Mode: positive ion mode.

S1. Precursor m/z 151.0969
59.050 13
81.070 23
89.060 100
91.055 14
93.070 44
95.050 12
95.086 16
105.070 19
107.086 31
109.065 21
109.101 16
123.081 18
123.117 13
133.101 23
Tentatively Triethylene glycol, OCCOCCOCCO or a related isomer (C6H14O4, [M+H]+). Eluted at 993 s. CE 40.

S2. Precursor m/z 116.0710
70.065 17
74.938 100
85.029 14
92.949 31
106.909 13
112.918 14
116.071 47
Ion formula C5H10NO2+; adduct and structure open. Possibly formed in the source. Eluted at 994 s. CE 40.

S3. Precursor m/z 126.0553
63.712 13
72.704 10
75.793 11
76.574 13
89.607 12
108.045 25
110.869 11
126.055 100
Ion formula C6H8NO2+; adduct and structure open. A better scan would help confirm this. Eluted at 995 s. CE 40.

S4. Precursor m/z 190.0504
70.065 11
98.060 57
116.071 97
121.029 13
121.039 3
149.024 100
Ion formula probably C10H8NO3+. The spectrum may be mixed. Eluted at 995 s. CE 40.

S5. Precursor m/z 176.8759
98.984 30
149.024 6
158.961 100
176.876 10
Likely inorganic or metal-containing ion. The spectrum may be mixed. Eluted at 995 s. CE 40.

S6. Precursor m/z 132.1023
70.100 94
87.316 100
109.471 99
Ion formula C6H14NO2+; adduct and structure open. A better scan would help confirm this. Much of the strong signal is not assigned to this ion. Eluted at 995 s. CE 40.

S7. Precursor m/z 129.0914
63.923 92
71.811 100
Ion formula C7H13O2+; adduct and structure open. A better scan would help confirm this. The spectrum may be mixed. Eluted at 996 s. CE 40.

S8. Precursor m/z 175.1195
60.056 43
70.065 100 C4H8N+
98.984 46
108.058 7
116.071 40 C5H10NO2+ (CH5N3 lost)
119.086 9
130.098 26 C5H12N3O+ (CH3NO lost)
131.085 5
133.101 10
147.116 6
158.092 13 C6H12N3O2+ (NH3 lost)
175.121 60 precursor
Likely Arginine, NC(N)=NCCCC(N)C(=O)O or a close isomer (C6H14N4O2, [M+H]+). Class: Carboxylic acids and derivatives. Eluted at 996 s. CE 40.
Possible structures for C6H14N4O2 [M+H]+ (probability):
Arginine, NC(N)=NCCCC(N)C(=O)O 0.44
not listed 0.56

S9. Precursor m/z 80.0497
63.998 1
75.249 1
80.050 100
Ion formula C5H6N+; adduct and structure open. A better scan would help confirm this. The spectrum may be mixed. Eluted at 996 s. CE 40.

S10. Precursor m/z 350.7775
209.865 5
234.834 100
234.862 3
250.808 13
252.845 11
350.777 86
Likely inorganic or metal-containing ion. Eluted at 997 s. CE 40.

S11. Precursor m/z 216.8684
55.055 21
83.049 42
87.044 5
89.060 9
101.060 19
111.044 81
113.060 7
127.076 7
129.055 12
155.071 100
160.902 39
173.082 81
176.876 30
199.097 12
Formula: undetermined. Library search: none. The spectrum may be mixed. Eluted at 997 s. CE 40.

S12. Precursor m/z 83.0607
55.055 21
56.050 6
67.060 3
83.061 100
Ion C4H7N2+, likely [M+H]+ of C4H6N2; structure open. Eluted at 997 s. CE 40.

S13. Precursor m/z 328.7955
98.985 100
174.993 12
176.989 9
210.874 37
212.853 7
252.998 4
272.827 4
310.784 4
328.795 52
Likely inorganic or metal-containing ion. The spectrum may be mixed. Eluted at 997 s. CE 40.

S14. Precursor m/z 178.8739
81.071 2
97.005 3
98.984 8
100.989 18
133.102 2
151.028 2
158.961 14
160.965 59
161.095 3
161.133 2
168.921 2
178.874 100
Likely inorganic or metal-containing ion. Eluted at 998 s. CE 40.

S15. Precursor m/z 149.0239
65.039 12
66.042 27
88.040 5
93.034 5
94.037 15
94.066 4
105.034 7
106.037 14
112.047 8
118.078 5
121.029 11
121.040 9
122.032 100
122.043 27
Ion formula probably C8H5O3+. Much of the strong signal is not assigned to this ion. Eluted at 999 s. CE 40.

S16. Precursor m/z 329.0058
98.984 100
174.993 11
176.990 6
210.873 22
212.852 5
Ion formula probably C9H19Cl3O4P+. What was isolated is the M+2 isotope of that ion. Eluted at 999 s. CE 40.

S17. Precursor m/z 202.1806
57.070 2 C4H9+
59.006 2
62.060 16 C2H8NO+
85.065 6 C5H9O+
91.068 3
102.092 49 C5H12NO+
123.118 3 C9H15+ (C2H9NO2 lost)
173.894 2
202.181 100 precursor
Tentatively 4-Hydroxy-1-(2-hydroxyethyl)-2,2,6,6-tetramethylpiperidine, CC1(C)CC(O)CC(C)(C)N1CCO or a related isomer (C11H23NO2, [M+H]+). Class: Piperidines. Eluted at 999 s. CE 40.
Possible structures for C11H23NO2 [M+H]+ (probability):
4-Hydroxy-1-(2-hydroxyethyl)-2,2,6,6-tetramethylpiperidine, CC1(C)CC(O)CC(C)(C)N1CCO 0.39
1-(2-hydroxyethyl)-2,2,5,6-tetramethylpiperidin-4-ol, CC1C(O)CC(C)(C)N(CCO)C1C 0.04
1-(2-hydroxyethyl)-2,2,5,5-tetramethylpiperidin-4-ol, CC1(C)CN(CCO)C(C)(C)CC1O 0.04
not listed 0.53

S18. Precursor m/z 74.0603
56.050 2 C3H6N+ (H2O lost)
57.034 1 C3H5O+ (NH3 lost)
74.060 100 precursor
Ion C3H8NO+, likely [M+H]+ of C3H7NO; structure open. Eluted at 1000 s. CE 40.
Possible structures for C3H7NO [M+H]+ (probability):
Aminoacetone, CC(=O)CN 0.11
Propanamide, CCC(N)=O 0.09
2-aminoprop-2-en-1-ol, C=C(N)CO 0.03
not listed 0.77

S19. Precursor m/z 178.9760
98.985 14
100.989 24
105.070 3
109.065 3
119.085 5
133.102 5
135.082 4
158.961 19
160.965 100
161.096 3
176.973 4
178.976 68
Likely inorganic or metal-containing ion. The spectrum may be mixed. Eluted at 1000 s. CE 40.

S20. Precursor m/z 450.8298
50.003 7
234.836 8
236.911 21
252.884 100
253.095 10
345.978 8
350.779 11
Likely inorganic or metal-containing ion. Eluted at 1000 s. CE 40.

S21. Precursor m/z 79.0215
61.011 19 C2H5S+ (H2O lost)
62.019 5
62.990 3 CH3OS+ (CH4 lost)
63.998 54
79.021 100 precursor
Likely Dimethyl sulfoxide, C[S+](C)[O-] or a close isomer (C2H6OS, [M+H]+). The spectrum may be mixed. Eluted at 1001 s. CE 40.
Possible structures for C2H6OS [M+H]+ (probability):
Dimethyl sulfoxide, C[S+](C)[O-] 0.45
not listed 0.55

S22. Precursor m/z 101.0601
55.055 100 C4H7+ (CH2O2 lost)
74.040 20
83.050 24 C5H7O+ (H2O lost)
101.060 37 precursor
Ion C5H9O2+, likely [M+H]+ of C5H8O2; structure open. Eluted at 1002 s. CE 40.
Possible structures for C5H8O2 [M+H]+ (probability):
Acetylacetone, CC(=O)CC(C)=O 0.34
Tiglic acid, CC=C(C)C(=O)O 0.12
3,3-Dimethylacrylic acid, CC(C)=CC(=O)O 0.10
5-valerolactone, O=C1CCCCO1 0.05
not listed 0.39

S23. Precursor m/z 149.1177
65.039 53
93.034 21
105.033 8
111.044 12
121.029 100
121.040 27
Ion formula probably C7H17O3+. The spectrum may be mixed. Eluted at 1002 s. CE 40.

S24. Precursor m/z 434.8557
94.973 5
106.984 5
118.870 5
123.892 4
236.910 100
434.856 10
Likely inorganic or metal-containing ion. Eluted at 1003 s. CE 40.

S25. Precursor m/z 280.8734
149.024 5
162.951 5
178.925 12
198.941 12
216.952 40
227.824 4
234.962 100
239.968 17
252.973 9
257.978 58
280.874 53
Likely inorganic or metal-containing ion. The spectrum may be mixed. Eluted at 1003 s. CE 40.

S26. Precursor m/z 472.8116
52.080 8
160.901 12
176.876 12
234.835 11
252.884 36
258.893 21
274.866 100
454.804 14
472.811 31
Likely inorganic or metal-containing ion. Eluted at 1004 s. CE 40.

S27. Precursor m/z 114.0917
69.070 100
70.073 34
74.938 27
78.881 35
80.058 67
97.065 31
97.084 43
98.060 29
Ion C6H12NO+, likely [M+H]+ of C6H11NO; structure open. Much of the strong signal is not assigned to this ion. Eluted at 1004 s. CE 40.

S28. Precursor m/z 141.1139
60.092 29
85.076 63 C4H9N2+ (C2H4N2 lost)
109.877 30
112.088 64 C5H10N3+ (CH3N lost)
141.114 100 precursor
Tentatively Methenamine, C1N2CN3CN1CN(C2)C3 or a related isomer (C6H12N4, [M+H]+). The spectrum may be mixed. Eluted at 1004 s. CE 40.
Possible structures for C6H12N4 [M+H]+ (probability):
Methenamine, C1N2CN3CN1CN(C2)C3 0.48
1,3,5,7-tetrazatricyclo[5.1.1.13,5]decane, C1N2CN1CN1CN(C1)C2 0.27
not listed 0.25

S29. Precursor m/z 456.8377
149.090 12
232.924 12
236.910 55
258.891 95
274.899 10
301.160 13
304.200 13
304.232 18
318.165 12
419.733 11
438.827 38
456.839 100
Likely inorganic or metal-containing ion. Eluted at 1006 s. CE 40.

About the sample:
Instrument: Thermo Q Exactive HF-X Orbitrap
Study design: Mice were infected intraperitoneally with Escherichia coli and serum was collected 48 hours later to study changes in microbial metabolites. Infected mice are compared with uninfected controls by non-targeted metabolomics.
Run type: pooled QC
Method: positive ion data-dependent MS/MS
Run details: chromatography: HILIC; SeQuant ZIC- pHILIC (150 x 2.1mm,5um); material: Blood (serum)
Data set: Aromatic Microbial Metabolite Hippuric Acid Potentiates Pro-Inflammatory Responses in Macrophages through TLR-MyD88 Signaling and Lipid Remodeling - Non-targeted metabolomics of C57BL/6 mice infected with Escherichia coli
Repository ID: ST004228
